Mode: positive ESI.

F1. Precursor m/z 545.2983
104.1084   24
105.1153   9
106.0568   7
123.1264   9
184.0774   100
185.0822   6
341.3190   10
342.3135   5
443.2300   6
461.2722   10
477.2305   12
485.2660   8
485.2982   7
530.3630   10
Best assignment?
Neutral losses: C5H8 to 477.2305. By mass alone: 105.1153 C3H13N4+, 104.1084 C5H14NO+. Often a marker: 104.1084 (choline); isomers are possible. No confident formula. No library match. Retention 432 s.

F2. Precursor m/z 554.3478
98.9860   13
104.1074   4 = C5H14NO+
155.0145   4
173.0193   5 = C3H10O6P+
184.0743   100
185.0776   14
369.3384   45 = C23H45O3+
370.3430   9
382.3337   6 = C23H44NO3+
Identity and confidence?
A weak lead: LPS 20:0, C26H52NO9P, [M+H]+. This scan alone may not settle the call. Confidence 0.52. Retention 486 s.

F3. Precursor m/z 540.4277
102.0871   12
123.1160   41 = C9H15+
128.1044   7
165.0067   5
197.1060   7
240.9624   5
252.9303   5
265.2588   5
283.2646   62 = C18H35O2+
284.2662   11
300.2891   8 = C18H38NO2+
340.3209   100 = C21H42NO2+
341.3222   30
366.3392   9 = C23H44NO2+
Best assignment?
Likely formula C31H57NO6 ([M+H]+, ion C31H58NO6+). Likely class: Fatty Acyls. Confidence 0.79. Retention 502 s.
Chance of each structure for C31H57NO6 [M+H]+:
0.23 CCCCCCCCCCCCCCCC(=O)OCCN1C(C)(C)CC(OC(=O)CCC(=O)O)CC1(C)C (in silico)
0.77 not listed

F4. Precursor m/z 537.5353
180.9131   5
264.2686   10 = C18H34N+
265.2735   5
281.2953   25 = C18H37N2+
282.2764   100 = C18H36NO+
283.2834   38
299.3091   14
336.8067   5
363.7863   8
Which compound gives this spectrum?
[M+H]+ of C34H68N2O2; a weak lead is N-[2-(hexadecanoylamino)ethyl]hexadecanamide, CCCCCCCCCCCCCCCC(=O)NCCNC(=O)CCCCCCCCCCCCCCC or something close to it. Likely class: Fatty Acyls. Confidence 0.67. Retention 609 s.
Chance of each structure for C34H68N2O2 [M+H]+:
0.67 N-[2-(hexadecanoylamino)ethyl]hexadecanamide, CCCCCCCCCCCCCCCC(=O)NCCNC(=O)CCCCCCCCCCCCCCC
0.33 not listed

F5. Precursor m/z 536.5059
250.2513   15 = C17H32N+
262.1949   5
262.2534   100 = C18H32N+
263.2559   21
280.2665   10 = C18H34NO+
281.2690   4
282.2755   5
Annotation?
A weak lead: Cer 34:2;O2, C34H65NO3, [M+H]+. Confidence 0.54. Retention 659 s.

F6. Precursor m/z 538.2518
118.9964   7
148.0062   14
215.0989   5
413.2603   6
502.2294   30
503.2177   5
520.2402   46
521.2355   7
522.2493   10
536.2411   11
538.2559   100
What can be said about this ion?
Neutral losses: H2O to 520.2402, 2 H2O to 502.2294. Candidate ion formulas, none certain: C27H35F3N3O5+ (score 0.08, explains 83%). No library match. Retention 303 s.

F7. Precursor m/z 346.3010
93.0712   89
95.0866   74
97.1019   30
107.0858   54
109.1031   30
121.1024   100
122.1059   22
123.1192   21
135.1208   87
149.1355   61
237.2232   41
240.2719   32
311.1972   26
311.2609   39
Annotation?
Neutral losses: H2O + NH3 to 311.2609. By mass alone: 121.1024 C9H13+, 97.1019 C7H13+, 95.0866 C7H11+, 93.0712 C7H9+. No confident formula. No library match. Retention 457 s.

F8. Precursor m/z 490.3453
173.0422   5
188.0362   5
249.0566   8
280.8617   4
296.0773   4
305.1337   61
306.1357   7
361.1942   100 = C21H30O3P+
362.1961   25
363.1971   7
386.0786   4
417.2591   43 = C25H38O3P+ (loss of C4H11N)
473.3310   14
Which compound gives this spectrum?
Best ion formula, uncertain: C29H49NO3P+. Confidence 0.52. Retention 569 s.
Chance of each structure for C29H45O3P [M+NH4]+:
0.24 CC(C)(C)c1ccc(OP(C)(=O)Oc2ccc(C(C)(C)C)cc2C(C)(C)C)c(C(C)(C)C)c1
0.07 bis(2,4-ditert-butylphenyl) methyl phosphite, COP(Oc1ccc(C(C)(C)C)cc1C(C)(C)C)Oc1ccc(C(C)(C)C)cc1C(C)(C)C
0.69 not listed

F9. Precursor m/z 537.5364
281.2950   16 = C18H37N2+
282.2798   100 = C18H36NO+
283.2842   18
299.3053   9 = C18H39N2O+
What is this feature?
[M+H]+ of C34H68N2O2; a weak lead is N-[2-(hexadecanoylamino)ethyl]hexadecanamide, CCCCCCCCCCCCCCCC(=O)NCCNC(=O)CCCCCCCCCCCCCCC or something close to it. Likely class: Fatty Acyls. Confidence 0.67. Retention 614 s.
Chance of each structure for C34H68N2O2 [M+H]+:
0.67 N-[2-(hexadecanoylamino)ethyl]hexadecanamide, CCCCCCCCCCCCCCCC(=O)NCCNC(=O)CCCCCCCCCCCCCCC
0.33 not listed

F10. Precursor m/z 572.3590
136.0766   45 = C8H10NO+
145.1010   12 = C11H13+
159.1139   18
165.0556   25 = C9H9O3+
182.0833   100
199.1500   18 = C15H19+
209.1280   22
213.1658   21 = C16H21+
227.1789   16 = C17H23+
264.1209   23 = C14H18NO4+
295.2111   12 = C14H31O6+
319.2357   19
337.2496   82 = C24H33O+
518.3267   27 = C33H44NO4+ (loss of 3 H2O)
What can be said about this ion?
Ion formula C33H50NO7+; adduct and structure open. Likely class: Steroids and steroid derivatives. Confidence 1.00. Retention 311 s.

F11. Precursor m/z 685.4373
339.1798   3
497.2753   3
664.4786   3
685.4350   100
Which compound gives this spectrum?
Best ion formula, uncertain: C42H63NaO4P+. Another ion of the same compound would help confirm this. Retention 704 s.

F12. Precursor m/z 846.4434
119.0852   62 = C9H11+
120.0890   7
135.0802   23 = C9H11O+
281.1387   33 = C15H21O5+
282.1396   5
295.1177   4 = C15H19O6+
415.2130   100
416.2146   26
432.2356   4
437.1927   9
Which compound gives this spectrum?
Best ion formula, uncertain: C48H64NO12+. Another ion of the same compound would help confirm this. Confidence 0.70. Retention 360 s.

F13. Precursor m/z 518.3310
104.1098   16
123.1231   9
125.0005   6 = C2H6O4P+
146.9882   5
176.9938   9 = C5H6O5P+
184.0763   100 = C12H10NO+
245.0273   6
257.2491   7 = C16H33O2+
313.2831   18
457.2793   6
459.2566   17
460.2556   7
What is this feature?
Best ion formula, uncertain: C26H49NO7P+. This scan alone may not settle the call. Confidence 0.77. Retention 453 s.

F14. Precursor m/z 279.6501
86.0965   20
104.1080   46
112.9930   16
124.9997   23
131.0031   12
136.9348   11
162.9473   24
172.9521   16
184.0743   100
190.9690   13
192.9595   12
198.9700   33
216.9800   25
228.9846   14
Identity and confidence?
No confident formula. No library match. Retention 387 s.

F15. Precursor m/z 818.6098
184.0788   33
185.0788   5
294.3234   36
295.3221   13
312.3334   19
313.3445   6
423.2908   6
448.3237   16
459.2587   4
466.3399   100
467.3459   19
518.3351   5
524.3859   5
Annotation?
Best ion formula, uncertain: C48H85NO7P+. Retention 447 s.

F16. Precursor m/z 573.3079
98.9847   9 = H4O4P+
155.0110   19
239.2390   5 = C16H31O+
261.0385   5
313.2753   100 = C19H37O3+
314.2784   23
What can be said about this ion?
Likely the lipid LPI 16:0 (C25H49O12P, [M+H]+). Confidence 0.89. Retention 385 s.

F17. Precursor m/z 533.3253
126.0211   100 = C2H8NO3S+
159.1128   14 = C7H15N2O2+
185.1302   12
203.1751   12 = C10H23N2O2+
208.0619   19
213.1688   13 = C13H25S+
314.1461   11
319.2414   21
337.2524   52
355.2628   59
462.2625   56 = C26H40NO4S+ (loss of H9NO3)
463.2721   19 = C23H43O7S+ (loss of C3H6N2)
480.2747   25 = C26H42NO5S+ (loss of 2 H2O + NH3)
518.2214   43
Which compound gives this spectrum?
Likely formula C26H45NO7S ([M+NH4]+, ion C26H49N2O7S+). Likely class: Steroids and steroid derivatives. Confidence 0.93. Retention 253 s.
Chance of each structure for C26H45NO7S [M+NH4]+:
0.27 taurohyocholic acid, CC(CCC(=O)NCCS(=O)(=O)O)C1CCC2C3C(O)C(O)C4CC(O)CCC4(C)C3CCC12C
0.05 CC(CCC(=O)NCCS(=O)(=O)O)C1CCC2C3(O)CCC4CC(O)CCC4(C)C3CC(O)C12C
0.04 CC(CCC(=O)NCCS(=O)(=O)O)C1CCC2(O)C3C(O)CC4CC(O)CCC4(C)C3CCC12C
0.64 not listed

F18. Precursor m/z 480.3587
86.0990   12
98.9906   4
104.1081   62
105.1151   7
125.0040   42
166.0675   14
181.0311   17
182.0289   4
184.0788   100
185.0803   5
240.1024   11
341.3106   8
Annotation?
By mass alone: 105.1151 C3H13N4+, 104.1081 C5H14NO+. Often a marker: 104.1081 (choline); isomers are possible. No confident formula. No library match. Retention 444 s.

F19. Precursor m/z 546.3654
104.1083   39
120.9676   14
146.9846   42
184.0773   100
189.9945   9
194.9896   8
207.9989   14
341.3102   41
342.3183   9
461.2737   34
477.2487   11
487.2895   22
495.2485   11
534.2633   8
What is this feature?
Neutral losses: C3H9N to 487.2895. By mass alone: 104.1083 C5H14NO+. Often a marker: 104.1083 (choline); isomers are possible. No confident formula. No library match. Retention 438 s.

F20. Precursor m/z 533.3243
126.0212   82 = C2H8NO3S+
159.1146   43
161.1301   33 = C7H17N2O2+
208.0616   32
227.1427   23 = C16H19O+
319.2418   17
337.2514   100
338.2513   32
355.2608   40
462.2680   72 = C26H40NO4S+ (loss of H9NO3)
463.2682   18 = C23H43O7S+ (loss of C3H6N2)
480.2807   39 = C26H42NO5S+ (loss of 2 H2O + NH3)
518.2249   48
519.2382   14
Best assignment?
Likely formula C26H45NO7S ([M+NH4]+, ion C26H49N2O7S+). Likely class: Steroids and steroid derivatives. Confidence 0.95. Retention 251 s.
Chance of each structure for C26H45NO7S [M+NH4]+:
0.30 taurohyocholic acid, CC(CCC(=O)NCCS(=O)(=O)O)C1CCC2C3C(O)C(O)C4CC(O)CCC4(C)C3CCC12C
0.15 CC(CCC(=O)NCCS(=O)(=O)O)C1CCC2C3(O)CCC4CC(O)CCC4(C)C3CC(O)C12C
0.03 CC(CCC(=O)NCCS(=O)(=O)O)C1CCC2C3C(O)CC4CC(O)CCC4(C)C3(O)CCC12C
0.52 not listed

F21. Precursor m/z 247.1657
107.0609   12 = C6H7N2+
124.0856   100 = C6H10N3+
125.0872   10
148.0822   11
Best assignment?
Best ion formula, uncertain: C12H19N6+. Confidence 0.74. Retention 797 s.

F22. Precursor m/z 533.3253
126.0223   100 = C2H8NO3S+
159.1130   13 = C7H15N2O2+
161.1343   20 = C9H21S+
185.1276   13 = C9H17N2O2+
199.1480   20 = C15H19+
208.0636   14 = C7H14NO4S+
227.1781   14 = C17H23+
319.2438   16
337.2493   35
338.2569   14
355.2604   28
462.2679   29 = C26H40NO4S+ (loss of H9NO3)
480.2774   24 = C26H42NO5S+ (loss of 2 H2O + NH3)
518.2217   29
Identity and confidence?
Likely formula C26H45NO7S ([M+NH4]+, ion C26H49N2O7S+). Likely class: Steroids and steroid derivatives. Confidence 0.95. Retention 254 s.
Chance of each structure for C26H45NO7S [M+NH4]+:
0.30 taurohyocholic acid, CC(CCC(=O)NCCS(=O)(=O)O)C1CCC2C3C(O)C(O)C4CC(O)CCC4(C)C3CCC12C
0.15 CC(CCC(=O)NCCS(=O)(=O)O)C1CCC2C3(O)CCC4CC(O)CCC4(C)C3CC(O)C12C
0.03 CC(CCC(=O)NCCS(=O)(=O)O)C1CCC2C3C(O)CC4CC(O)CCC4(C)C3(O)CCC12C
0.52 not listed

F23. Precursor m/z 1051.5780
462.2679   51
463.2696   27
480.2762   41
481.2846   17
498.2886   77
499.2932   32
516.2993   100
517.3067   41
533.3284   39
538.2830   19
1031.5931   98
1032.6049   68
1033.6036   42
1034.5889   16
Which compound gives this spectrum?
Best ion formula, uncertain: C54H89N2O14P2+. The call may need more than this one scan. Confidence 0.53. Retention 278 s.

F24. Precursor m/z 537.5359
281.2942   15 = C18H37N2+
282.2435   9 = C17H32NO2+
282.2795   100 = C18H36NO+
283.2817   18
299.3078   11 = C18H39N2O+
300.3065   4
Best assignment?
[M+H]+ of C34H68N2O2; a weak lead is N-[2-(hexadecanoylamino)ethyl]hexadecanamide, CCCCCCCCCCCCCCCC(=O)NCCNC(=O)CCCCCCCCCCCCCCC or something close to it. Likely class: Fatty Acyls. Confidence 0.67. Retention 615 s.
Chance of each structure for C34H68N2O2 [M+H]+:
0.67 N-[2-(hexadecanoylamino)ethyl]hexadecanamide, CCCCCCCCCCCCCCCC(=O)NCCNC(=O)CCCCCCCCCCCCCCC
0.33 not listed

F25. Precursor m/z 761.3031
120.0790   6 = C8H10N+
129.0992   5
184.0831   10 = C5H14NO6+
242.1139   4 = C10H16N3O4+
299.1389   100 = C17H19N2O3+
300.1436   29
301.1426   5
411.2667   5
475.1703   56
476.1725   15
Best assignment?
[M+H]+ of C39H44N4O12; a weak lead is Bilirubin glucuronide, C=CC1=C(C)C(=Cc2[nH]c(Cc3[nH]c(C=C4NC(=O)C(C)=C4C=C)c(C)c3CCC(=O)O)c(CCC(=O)OC3OC(C(=O)O)C(O)C(O)C3O)c2C)NC1=O or something close to it. Likely class: Tetrapyrroles and derivatives. Confidence 0.52. Retention 341 s.
Chance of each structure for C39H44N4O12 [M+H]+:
0.23 Bilirubin glucuronide, C=CC1=C(C)C(=Cc2[nH]c(Cc3[nH]c(C=C4NC(=O)C(C)=C4C=C)c(C)c3CCC(=O)O)c(CCC(=O)OC3OC(C(=O)O)C(O)C(O)C3O)c2C)NC1=O
0.21 mono(glucosyluronic acid)bilirubin, C=CC1=C(C)C(=Cc2[nH]c(Cc3[nH]c(C=C4NC(=O)C(C)=C4C=C)c(C)c3CCC(=O)OC3OC(C(=O)O)C(O)C(O)C3O)c(CCC(=O)O)c2C)NC1=O
0.03 C=CC1=C(C)C(=Cc2[nH]c(Cc3[nH]c(C=C4NC(=O)C(C)=C4C=C)c(C)c3CCC(=O)O)c(CCC(=O)OC3C(O)C(O)OC(C(=O)O)C3O)c2C)NC1=O
0.03 C=CC1=C(C)C(=Cc2[nH]c(Cc3[nH]c(C=C4NC(=O)C(C)=C4C=C)c(C)c3CCC(=O)O)c(CCC(=O)OC3C(O)OC(C(=O)O)C(O)C3O)c2C)NC1=O
0.50 not listed

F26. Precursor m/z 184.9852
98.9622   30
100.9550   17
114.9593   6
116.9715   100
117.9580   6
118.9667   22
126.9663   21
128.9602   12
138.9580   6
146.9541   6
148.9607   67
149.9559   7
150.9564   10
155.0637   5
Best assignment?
Likely inorganic or metal-containing ion. Confidence 0.80. Retention 799 s.

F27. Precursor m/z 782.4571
462.2665   22
463.2722   7
480.2801   100
481.2764   24 = C26H41O8+
482.2704   7
498.2868   38
499.2953   16
516.2957   19
517.2993   8
533.3304   11
538.2795   24 = C28H44NO7S+
539.2921   7 = C25H47O10S+
What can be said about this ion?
Best ion formula, uncertain: C41H68NO11S+. This scan alone may not settle the call. Confidence 0.57. Retention 257 s.
Chance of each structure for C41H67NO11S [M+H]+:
0.09 CC(CCC(=O)NCCS(=O)(=O)O)C1CCC2C3C(OC4OC5OC6(C)CCC7C(C)CCC(C4C)C57OO6)CC4CC(O)CCC4(C)C3CC(O)C12C
0.09 CC(CCC(=O)NCCS(=O)(=O)O)C1CCC2C3C(O)CC4CC(OC5OC6OC7(C)CCC8C(C)CCC(C5C)C68OO7)CCC4(C)C3CC(O)C12C
0.07 CC(CCC(=O)NCCS(=O)(=O)O)C1CCC2C3C(O)C(O)C4CC(OC5OC6OC7(C)CCC8C(C)CCC(C5C)C68OO7)CCC4(C)C3CCC12C
0.75 not listed

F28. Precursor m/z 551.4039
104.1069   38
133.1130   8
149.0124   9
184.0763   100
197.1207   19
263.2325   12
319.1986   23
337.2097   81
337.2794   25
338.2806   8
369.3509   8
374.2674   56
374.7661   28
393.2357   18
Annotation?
By mass alone: 104.1069 C5H14NO+. Often a marker: 104.1069 (choline); isomers are possible. No confident formula. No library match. Retention 470 s.

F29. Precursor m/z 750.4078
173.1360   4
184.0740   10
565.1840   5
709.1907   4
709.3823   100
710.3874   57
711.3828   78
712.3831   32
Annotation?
Candidate ion formulas, none certain: C39H60NO13+ (score 0.19, explains 83%). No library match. Retention 626 s.

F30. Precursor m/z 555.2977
95.0853   9 = C7H11+
98.9863   26
104.1096   10
109.1024   10 = C8H13+
123.1139   8
126.0922   6
155.0114   100
158.0783   6
184.0734   5
239.2384   7 = C16H31O+
257.2534   5
258.1128   7
313.2753   27 = C19H37O3+
314.2779   9
What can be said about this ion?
A weak lead: LPI 16:0, C25H49O12P, [M+H-H2O]+. This scan alone may not settle the call. Confidence 0.68. Retention 385 s.

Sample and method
Sample origin: Mus musculus
Mass spectrometer: maXis
This injection: health: healthy; treatment: gavage of phenylalanocholic, leucocholic and tyrosocholic acid mix; background: antibiotic treated (ampicillin, vancomycin, neomycin, metronidazole); method: C18 reverse phase, ESI positive, maXis Impact HD; extract: methanol-water (7:3); material: stomach
Dataset: Antibiotic Mice All Tissue
